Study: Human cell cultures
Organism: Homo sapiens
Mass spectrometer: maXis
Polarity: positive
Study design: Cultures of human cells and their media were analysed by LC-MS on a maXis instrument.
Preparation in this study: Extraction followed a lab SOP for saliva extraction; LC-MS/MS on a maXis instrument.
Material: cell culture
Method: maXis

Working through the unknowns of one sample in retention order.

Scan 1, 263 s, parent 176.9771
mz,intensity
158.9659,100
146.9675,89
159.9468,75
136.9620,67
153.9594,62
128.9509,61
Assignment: Likely inorganic or metal-containing ion. (p = 0.80)

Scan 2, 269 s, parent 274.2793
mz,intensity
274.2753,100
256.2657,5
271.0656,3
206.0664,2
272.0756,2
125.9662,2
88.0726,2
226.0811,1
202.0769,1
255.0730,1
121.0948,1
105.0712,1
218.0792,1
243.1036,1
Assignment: Tentative composition C16H36NO2+. This scan alone may not settle the call.

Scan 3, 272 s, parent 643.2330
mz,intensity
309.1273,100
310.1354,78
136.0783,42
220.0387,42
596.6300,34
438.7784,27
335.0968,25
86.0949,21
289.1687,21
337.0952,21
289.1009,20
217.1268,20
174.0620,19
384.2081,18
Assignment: No confident formula. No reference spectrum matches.

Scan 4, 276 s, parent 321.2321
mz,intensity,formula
171.1392,100,C10H19O2+ (C6H14O4 lost)
172.1378,12,
271.9175,11,
201.8613,9,
220.8533,3,
Assignment: Likely formula C16H32O6 ([M+H]+, ion C16H33O6+). This scan alone may not settle the call. (p = 0.77).
Ranked candidates for C16H32O6 [M+H]+: 2-[2-[2-(2-hydroxyethoxy)ethoxy]ethoxy]ethyl octanoate, CCCCCCCC(=O)OCCOCCOCCOCCO, p=26%; other, p=74%

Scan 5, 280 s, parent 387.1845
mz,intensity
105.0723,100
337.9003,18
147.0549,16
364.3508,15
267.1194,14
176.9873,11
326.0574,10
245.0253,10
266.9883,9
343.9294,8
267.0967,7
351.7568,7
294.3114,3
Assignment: Ion formula C22H27O6+; adduct and structure open. This scan alone may not settle the call. Some main peaks are unassigned, so the spectrum may be mixed.

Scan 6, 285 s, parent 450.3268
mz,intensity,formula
414.2983,100,C26H40NO3+ (2 H2O lost)
432.3076,56,
415.2995,41,
201.1646,17,C15H21+
339.2738,11,
252.1600,10,C14H22NO3+ (C12H22O2 lost)
133.0670,9,C9H9O+
433.3109,9,
321.2552,8,
416.3026,8,
161.1350,6,C12H17+
134.0666,6,
146.1082,6,
162.1383,5,
Assignment: Likely formula C26H43NO5 ([M+H]+, ion C26H44NO5+). This scan alone may not settle the call. (p = 0.91).
Ranked candidates for C26H43NO5 [M+H]+: glycodeoxycholic acid, CC(CCC(=O)NCC(=O)O)C1CCC2C3CCC4CC(O)CCC4(C)C3CC(O)C12C, p=30%; Glycohyodeoxycholic acid, CC(CCC(=O)NCC(=O)O)C1CCC2C3CC(O)C4CC(O)CCC4(C)C3CCC12C, p=16%; CC(CCC(=O)NCC(=O)O)C1CCC2C3C(O)CC4C(O)CCCC4(C)C3CCC12C, p=3%; other, p=51%

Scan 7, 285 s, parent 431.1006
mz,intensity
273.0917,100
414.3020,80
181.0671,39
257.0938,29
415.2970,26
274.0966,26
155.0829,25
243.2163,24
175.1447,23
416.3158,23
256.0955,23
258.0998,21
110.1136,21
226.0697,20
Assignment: Tentative composition C25H19O5S+. This scan alone may not settle the call.

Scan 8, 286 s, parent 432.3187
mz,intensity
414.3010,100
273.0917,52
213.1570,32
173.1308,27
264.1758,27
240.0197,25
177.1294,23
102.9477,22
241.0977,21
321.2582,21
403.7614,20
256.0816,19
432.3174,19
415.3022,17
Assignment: Tentative composition C26H42NO4+. This ion alone may not settle the call.

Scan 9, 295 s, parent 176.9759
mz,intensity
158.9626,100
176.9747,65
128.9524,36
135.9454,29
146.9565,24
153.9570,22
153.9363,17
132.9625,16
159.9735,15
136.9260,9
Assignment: Likely inorganic or metal-containing ion. (p = 0.80)

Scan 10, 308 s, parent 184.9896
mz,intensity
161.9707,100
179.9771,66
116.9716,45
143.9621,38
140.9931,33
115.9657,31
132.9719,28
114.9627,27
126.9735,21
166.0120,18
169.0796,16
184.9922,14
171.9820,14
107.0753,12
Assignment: Likely inorganic or metal-containing ion. (p = 0.80)

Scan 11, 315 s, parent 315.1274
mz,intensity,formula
149.0597,100,C9H9O2+ (C9H10O3 lost)
147.0823,29,C10H11O+ (C8H8O4 lost)
247.8998,28,
274.9234,24,
306.7635,24,
111.0783,18,
Assignment: Tentatively Diethylene glycol dibenzoate, O=C(OCCOCCOC(=O)c1ccccc1)c1ccccc1 (C18H18O5, [M+H]+). This scan alone may not settle the call. (p = 0.70).
Ranked candidates for C18H18O5 [M+H]+: Diethylene glycol dibenzoate, O=C(OCCOCCOC(=O)c1ccccc1)c1ccccc1, p=70%; other, p=30%

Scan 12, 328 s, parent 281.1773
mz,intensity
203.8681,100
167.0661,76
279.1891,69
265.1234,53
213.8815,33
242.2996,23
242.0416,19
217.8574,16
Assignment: Tentative composition C14H26NaO4+. This ion alone may not settle the call.

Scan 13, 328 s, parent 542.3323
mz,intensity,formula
184.0774,100,C12H10NO+
185.0819,20,
281.1557,17,C19H21O2+
131.0849,14,C10H11+
339.8162,13,
524.2994,12,
301.1386,11,
525.3263,10,
282.1615,10,
104.1027,10,
241.9635,8,
201.1344,8,
111.0441,7,C6H7O2+
498.1269,7,
Assignment: Tentative composition C28H49NO7P+. (p = 0.78)

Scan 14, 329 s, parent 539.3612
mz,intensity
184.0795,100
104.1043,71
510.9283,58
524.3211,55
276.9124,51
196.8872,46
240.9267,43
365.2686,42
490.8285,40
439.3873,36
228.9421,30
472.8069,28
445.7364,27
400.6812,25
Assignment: Tentative composition C28H52NaO8+. This ion alone may not settle the call. Some main peaks are unassigned, so the spectrum may be mixed.

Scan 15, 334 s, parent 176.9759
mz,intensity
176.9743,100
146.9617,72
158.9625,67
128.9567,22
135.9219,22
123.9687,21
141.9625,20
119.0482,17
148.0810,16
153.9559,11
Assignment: Likely inorganic or metal-containing ion. This scan alone may not settle the call. (p = 0.76)

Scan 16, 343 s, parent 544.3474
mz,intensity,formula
184.0732,100,C5H15NO4P+
185.0725,18,
104.1039,14,
484.7731,11,
209.8665,9,
499.1314,8,
291.0918,7,
506.7980,6,
264.9739,6,
505.0887,6,
296.8421,5,
518.8450,5,
527.7207,5,
526.3258,4,C28H49NO6P+ (H2O lost)
Assignment: Likely the lipid LPC 20:4 (C28H50NO7P, [M+H]+). This scan alone may not settle the call. (p = 0.74)

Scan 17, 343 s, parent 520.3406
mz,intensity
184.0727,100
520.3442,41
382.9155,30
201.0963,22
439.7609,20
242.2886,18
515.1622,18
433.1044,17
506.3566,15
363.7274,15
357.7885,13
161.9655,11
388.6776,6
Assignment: Ion formula C26H51NO7P+; adduct and structure open. This scan alone may not settle the call. Some main peaks are unassigned, so the spectrum may be mixed.

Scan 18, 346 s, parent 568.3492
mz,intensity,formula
184.0731,100,C5H15NO4P+
104.1081,44,C5H14NO+
566.3231,13,
185.0769,12,
507.2613,8,
550.3031,7,
508.2604,5,
166.0627,5,C5H13NO3P+
86.0938,5,
550.3344,5,C30H49NO6P+ (H2O lost)
551.3113,3,
566.3968,3,
Assignment: Likely the lipid LPC 22:6 (C30H50NO7P, [M+H]+). (p = 0.83)

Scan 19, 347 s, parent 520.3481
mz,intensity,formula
520.3411,100,C26H51NO7P+ (precursor)
184.0735,62,C5H15NO4P+
104.1077,17,C5H14NO+
185.0764,6,
502.3311,4,C26H49NO6P+ (H2O lost)
337.2746,2,
125.0023,2,
Assignment: Likely formula C26H50NO7P ([M+H]+, ion C26H51NO7P+). (p = 0.98)

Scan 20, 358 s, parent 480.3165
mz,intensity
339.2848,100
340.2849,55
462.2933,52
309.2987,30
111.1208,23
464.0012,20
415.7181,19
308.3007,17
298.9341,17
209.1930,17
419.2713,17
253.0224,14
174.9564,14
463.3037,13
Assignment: Tentative composition C23H47NO7P+. This scan alone may not settle the call.

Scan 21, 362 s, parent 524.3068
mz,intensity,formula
184.0731,100,C5H15NO4P+
478.3303,25,
522.3474,21,
524.3014,21,C24H47NO9P+ (precursor)
496.3450,18,
104.1076,16,C5H14NO+
497.3189,10,
314.0238,7,
300.0125,6,
265.2931,6,C19H37+
514.2582,6,
493.2469,6,
274.0405,6,
301.9968,6,
Assignment: Likely formula C24H46NO9P ([M+H]+, ion C24H47NO9P+). This scan alone may not settle the call. (p = 0.82)

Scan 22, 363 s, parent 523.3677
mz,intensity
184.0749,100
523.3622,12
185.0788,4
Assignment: Tentative composition C26H53NO7P+. The selected precursor is its M+1 isotope peak. (p = 0.66)

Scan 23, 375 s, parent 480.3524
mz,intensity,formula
184.0750,100,
104.1082,49,C5H14NO+
240.1027,21,
124.9996,17,C2H6O4P+
426.2749,14,
181.0240,13,
447.1364,12,
452.7042,11,
241.0982,9,C12H18O3P+
273.7866,9,
332.8148,9,
431.7706,8,
195.0294,8,
360.8685,8,
Assignment: Likely formula C24H50NO6P ([M+H]+, ion C24H51NO6P+). (p = 0.80)

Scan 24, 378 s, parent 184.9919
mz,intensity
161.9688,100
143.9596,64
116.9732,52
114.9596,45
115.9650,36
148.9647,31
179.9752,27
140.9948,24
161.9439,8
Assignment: Likely inorganic or metal-containing ion. (p = 0.80)

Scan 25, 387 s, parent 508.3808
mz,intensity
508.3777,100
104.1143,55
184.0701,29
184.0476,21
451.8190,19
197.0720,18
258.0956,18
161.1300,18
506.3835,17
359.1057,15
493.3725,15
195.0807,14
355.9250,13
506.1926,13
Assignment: Tentative composition C26H55NO6P+. Some main peaks are unassigned, so the spectrum may be mixed.

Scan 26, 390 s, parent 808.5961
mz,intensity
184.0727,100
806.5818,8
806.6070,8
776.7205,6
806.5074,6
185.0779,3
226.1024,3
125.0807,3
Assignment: Tentative composition C44H84NNaO8P+. This ion alone may not settle the call. (p = 0.63)

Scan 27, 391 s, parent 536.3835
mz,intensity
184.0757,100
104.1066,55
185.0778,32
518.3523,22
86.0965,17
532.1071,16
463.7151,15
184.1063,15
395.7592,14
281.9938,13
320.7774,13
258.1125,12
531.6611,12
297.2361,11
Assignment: Low-mass fragments fit 104.1066 C5H14NO+, 86.0965 C5H12N+. No confident formula. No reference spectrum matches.

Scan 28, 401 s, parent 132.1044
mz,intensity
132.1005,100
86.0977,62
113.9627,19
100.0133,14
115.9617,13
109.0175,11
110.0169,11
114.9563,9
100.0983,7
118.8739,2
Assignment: Neutral losses: CH2O2 to 86.0977. Low-mass fragments fit 86.0977 C5H12N+. No confident formula. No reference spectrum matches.

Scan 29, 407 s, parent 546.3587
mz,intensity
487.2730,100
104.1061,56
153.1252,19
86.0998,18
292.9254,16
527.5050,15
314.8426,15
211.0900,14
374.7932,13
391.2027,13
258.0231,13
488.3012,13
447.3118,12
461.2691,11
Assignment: Ion formula C26H54NNaO7P+; adduct and structure open.
